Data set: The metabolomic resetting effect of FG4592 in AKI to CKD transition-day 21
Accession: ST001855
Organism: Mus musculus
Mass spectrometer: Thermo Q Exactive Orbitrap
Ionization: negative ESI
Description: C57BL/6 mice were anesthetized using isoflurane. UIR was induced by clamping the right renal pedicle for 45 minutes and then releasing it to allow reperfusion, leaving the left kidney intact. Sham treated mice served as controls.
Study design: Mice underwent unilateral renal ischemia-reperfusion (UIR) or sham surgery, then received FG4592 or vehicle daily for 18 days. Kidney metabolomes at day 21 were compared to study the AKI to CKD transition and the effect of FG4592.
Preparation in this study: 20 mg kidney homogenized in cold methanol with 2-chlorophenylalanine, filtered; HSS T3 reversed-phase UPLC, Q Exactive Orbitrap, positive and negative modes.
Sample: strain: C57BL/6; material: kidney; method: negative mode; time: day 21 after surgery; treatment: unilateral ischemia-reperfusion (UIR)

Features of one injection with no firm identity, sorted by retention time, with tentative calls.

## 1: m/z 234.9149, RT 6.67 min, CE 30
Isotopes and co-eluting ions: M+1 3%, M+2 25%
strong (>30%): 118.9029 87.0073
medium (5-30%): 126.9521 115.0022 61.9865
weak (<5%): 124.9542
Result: No annotation.

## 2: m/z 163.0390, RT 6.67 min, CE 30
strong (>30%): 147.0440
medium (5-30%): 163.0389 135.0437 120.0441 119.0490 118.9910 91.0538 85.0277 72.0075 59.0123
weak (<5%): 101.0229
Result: Likely formula C9H8O3 ([M-H]-, ion C9H7O3-). The spectrum may be mixed.

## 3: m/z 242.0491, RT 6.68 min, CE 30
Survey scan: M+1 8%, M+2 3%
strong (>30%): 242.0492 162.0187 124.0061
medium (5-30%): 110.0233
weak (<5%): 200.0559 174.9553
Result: Likely phenylacetyltaurine, O=C(Cc1ccccc1)NCCS(=O)(=O)O (C10H13NO4S, [M-H]-). Likely class: Benzene and substituted derivatives. Confidence 0.74.
Fragment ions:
- 242.0492 precursor
- 124.0061 C2H6NO3S- taurine
- 110.0233 C5H4NO2- (C5H8O2S lost)
Possible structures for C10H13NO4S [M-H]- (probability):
- phenylacetyltaurine, O=C(Cc1ccccc1)NCCS(=O)(=O)O: 0.74
- something else: 0.26

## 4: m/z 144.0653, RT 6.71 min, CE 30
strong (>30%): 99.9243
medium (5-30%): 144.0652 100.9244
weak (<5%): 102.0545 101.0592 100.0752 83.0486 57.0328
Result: The ion is C6H10NO3-. Much of the strong signal is not assigned to this ion. The spectrum may be mixed.

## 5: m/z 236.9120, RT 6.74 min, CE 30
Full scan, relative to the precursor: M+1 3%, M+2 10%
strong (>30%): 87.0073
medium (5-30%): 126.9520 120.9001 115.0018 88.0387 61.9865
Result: Unknown.

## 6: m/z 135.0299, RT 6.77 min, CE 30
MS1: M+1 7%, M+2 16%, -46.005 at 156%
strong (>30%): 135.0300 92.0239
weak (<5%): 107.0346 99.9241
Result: The ion is C5H3N4O-. Likely class: Imidazopyrimidines. This scan alone may not settle the call. Confidence 0.98.
Fragment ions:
- 135.0300 precursor
- 107.0346 C4H3N4- (CO lost)
- 92.0239 C4H2N3- (HNCO lost)

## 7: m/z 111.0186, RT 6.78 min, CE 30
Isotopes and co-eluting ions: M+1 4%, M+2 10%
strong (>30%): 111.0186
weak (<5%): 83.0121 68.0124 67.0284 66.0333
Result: Likely formula C4H4N2O2 ([M-H]-, ion C4H3N2O2-).

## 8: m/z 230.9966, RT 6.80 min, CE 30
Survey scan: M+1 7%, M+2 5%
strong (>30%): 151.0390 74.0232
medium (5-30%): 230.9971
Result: Losses from the precursor: SO3 to 151.0390.

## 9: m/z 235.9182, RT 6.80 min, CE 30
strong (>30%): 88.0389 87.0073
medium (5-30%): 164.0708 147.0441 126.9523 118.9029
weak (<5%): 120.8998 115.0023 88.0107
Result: Not annotated. The spectrum may be mixed.

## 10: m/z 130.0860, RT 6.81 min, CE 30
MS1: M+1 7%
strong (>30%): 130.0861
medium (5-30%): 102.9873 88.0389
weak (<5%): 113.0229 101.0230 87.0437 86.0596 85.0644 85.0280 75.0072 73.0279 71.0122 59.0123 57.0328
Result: Likely formula C6H13NO2 ([M-H]-, ion C6H12NO2-). Confidence 0.86.
Fragment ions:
- 130.0861 precursor
- 88.0389 C3H6NO2- (C3H6 lost)
- 87.0437 C4H7O2- (C2H5N lost)
- 86.0596 C4H8NO- (C2H4O lost)
- 85.0644 C5H9O- (CH3NO lost)
- 85.0280 C4H5O2- (C2H7N lost)
- 73.0279 C3H5O2- (C3H7N lost)
- 71.0122 C3H3O2- (C3H9N lost)
- 59.0123 C2H3O2- (C4H9N lost)
- 57.0328 C3H5O- (C3H7NO lost)

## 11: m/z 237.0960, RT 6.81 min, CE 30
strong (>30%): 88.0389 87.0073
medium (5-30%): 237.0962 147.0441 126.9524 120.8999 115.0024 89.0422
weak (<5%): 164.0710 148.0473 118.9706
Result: Likely formula C12H15NO4 ([M-H]-, ion C12H14NO4-). Likely class: Carboxylic acids and derivatives. What was isolated is the M+1 isotope of that ion. Confidence 0.88. The spectrum may be mixed.

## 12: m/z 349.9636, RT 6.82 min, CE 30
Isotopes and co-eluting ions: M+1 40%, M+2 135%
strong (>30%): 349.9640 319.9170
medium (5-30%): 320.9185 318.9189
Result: Likely inorganic or metal-containing ion. Confidence 0.80.

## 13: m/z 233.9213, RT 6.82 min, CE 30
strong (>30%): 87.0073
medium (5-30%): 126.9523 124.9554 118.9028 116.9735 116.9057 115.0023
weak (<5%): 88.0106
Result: Not annotated.

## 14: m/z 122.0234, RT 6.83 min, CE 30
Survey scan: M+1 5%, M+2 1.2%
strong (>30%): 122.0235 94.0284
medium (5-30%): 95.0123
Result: Likely formula C6H5NO2 ([M-H]-, ion C6H4NO2-). Confidence 0.89.
Fragment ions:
- 122.0235 precursor
- 95.0123 C5H3O2- (HCN lost)
- 94.0284 C5H4NO- (CO lost)

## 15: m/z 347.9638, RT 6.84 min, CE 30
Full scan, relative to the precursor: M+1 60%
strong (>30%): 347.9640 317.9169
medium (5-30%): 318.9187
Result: Likely inorganic or metal-containing ion. Confidence 0.65.

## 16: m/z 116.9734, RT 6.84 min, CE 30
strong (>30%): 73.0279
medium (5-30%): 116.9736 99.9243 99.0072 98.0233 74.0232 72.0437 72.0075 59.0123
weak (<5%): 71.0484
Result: No annotation. The spectrum may be mixed.

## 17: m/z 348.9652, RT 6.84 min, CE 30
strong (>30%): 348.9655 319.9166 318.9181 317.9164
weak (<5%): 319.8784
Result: Likely metal adduct ion. Confidence 0.52.

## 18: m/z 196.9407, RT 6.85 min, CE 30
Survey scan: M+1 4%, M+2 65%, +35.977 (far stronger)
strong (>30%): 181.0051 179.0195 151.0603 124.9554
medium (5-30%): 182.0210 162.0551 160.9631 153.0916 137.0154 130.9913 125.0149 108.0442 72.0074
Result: Likely formula C5H4Cl2O4 ([M-H]-, ion C5H3Cl2O4-).

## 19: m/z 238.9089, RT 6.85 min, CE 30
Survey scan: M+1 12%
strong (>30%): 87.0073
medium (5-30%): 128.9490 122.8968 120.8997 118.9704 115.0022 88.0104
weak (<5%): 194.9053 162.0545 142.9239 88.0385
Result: Not annotated.

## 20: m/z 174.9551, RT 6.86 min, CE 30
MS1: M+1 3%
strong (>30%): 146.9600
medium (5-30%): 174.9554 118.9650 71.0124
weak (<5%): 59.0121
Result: Likely inorganic or metal-containing ion. Confidence 0.80.

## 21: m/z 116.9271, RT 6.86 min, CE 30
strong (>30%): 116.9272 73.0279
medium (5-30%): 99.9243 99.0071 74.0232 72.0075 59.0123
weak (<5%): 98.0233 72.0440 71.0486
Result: Unassigned. The spectrum may be mixed.

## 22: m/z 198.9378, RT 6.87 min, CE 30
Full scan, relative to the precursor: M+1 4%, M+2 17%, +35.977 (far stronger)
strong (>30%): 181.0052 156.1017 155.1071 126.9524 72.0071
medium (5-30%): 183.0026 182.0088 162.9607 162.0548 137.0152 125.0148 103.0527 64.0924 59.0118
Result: Ion formula probably C5H3Cl2O4-. What was isolated is the M+2 isotope of that ion.

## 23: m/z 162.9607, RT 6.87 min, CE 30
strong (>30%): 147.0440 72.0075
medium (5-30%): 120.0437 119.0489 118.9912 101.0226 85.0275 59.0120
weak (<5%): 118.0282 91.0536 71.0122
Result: No annotation. The spectrum may be mixed.

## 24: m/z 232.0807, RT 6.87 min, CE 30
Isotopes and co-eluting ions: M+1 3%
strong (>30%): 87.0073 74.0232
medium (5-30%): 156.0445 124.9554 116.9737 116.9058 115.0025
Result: Ranked ion formulas (unconfirmed): C9H14NO6- 0.81. If right, neutral C9H15NO6, [M-H]-. Under C9H14NO6-: main product ions: 115.0025 C4H3O4-, 87.0073 C3H3O3-, 74.0232 C2H4NO2-.

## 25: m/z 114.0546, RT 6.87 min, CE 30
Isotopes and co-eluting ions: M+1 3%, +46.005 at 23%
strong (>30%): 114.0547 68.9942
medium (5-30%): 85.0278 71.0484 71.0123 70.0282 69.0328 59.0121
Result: Likely formula C5H9NO2 ([M-H]-, ion C5H8NO2-).

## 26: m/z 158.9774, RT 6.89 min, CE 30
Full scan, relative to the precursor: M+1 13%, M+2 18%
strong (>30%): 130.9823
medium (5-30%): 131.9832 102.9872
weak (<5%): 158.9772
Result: Reads as magnesium adduct ion (MgC3H3O6-). Confidence 0.86.

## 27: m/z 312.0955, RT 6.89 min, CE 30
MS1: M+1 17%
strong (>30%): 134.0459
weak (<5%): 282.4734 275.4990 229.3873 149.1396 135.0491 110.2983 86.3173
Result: Ion formula probably C11H14N5O6-. Confidence 0.51.

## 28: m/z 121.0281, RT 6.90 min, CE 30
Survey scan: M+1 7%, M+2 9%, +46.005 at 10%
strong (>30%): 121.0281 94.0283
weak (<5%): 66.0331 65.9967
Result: Ion formula probably C7H5O2-.

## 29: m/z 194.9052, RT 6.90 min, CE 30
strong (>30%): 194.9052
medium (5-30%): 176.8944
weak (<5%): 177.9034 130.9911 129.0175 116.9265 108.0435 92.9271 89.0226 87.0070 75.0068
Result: Likely inorganic or metal-containing ion. Confidence 0.80.
